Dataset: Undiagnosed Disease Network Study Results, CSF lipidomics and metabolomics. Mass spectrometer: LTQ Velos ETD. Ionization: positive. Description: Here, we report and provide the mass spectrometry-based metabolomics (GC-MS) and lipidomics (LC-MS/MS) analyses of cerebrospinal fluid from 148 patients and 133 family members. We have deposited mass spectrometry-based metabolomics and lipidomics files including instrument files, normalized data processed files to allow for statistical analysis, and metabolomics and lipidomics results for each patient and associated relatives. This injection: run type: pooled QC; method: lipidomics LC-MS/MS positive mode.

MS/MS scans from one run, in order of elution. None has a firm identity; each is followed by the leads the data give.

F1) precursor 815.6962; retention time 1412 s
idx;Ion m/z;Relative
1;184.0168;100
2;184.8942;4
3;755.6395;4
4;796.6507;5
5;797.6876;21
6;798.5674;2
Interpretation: Ion formula C47H96N2O6P+; adduct and structure open. A better scan would help confirm this.

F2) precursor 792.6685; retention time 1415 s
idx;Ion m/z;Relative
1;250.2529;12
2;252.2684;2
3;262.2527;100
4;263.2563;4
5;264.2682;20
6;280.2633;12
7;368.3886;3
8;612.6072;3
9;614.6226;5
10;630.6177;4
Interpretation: A weak lead: HexCer 42:2;O2, C48H91NO8, [M+H-H2O]+. Confidence 0.61.
Peak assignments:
250.2529 = C17H32N+
262.2527 = C18H32N+
264.2682 = C18H34N+
280.2633 = C18H34NO+
614.6226 = C42H80NO+ loss of C6H10O6

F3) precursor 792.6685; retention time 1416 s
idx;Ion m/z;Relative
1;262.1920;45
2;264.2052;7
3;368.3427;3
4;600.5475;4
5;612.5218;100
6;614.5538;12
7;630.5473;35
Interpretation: Ion formula C48H90NO7+; adduct and structure open. A better scan would help confirm this.
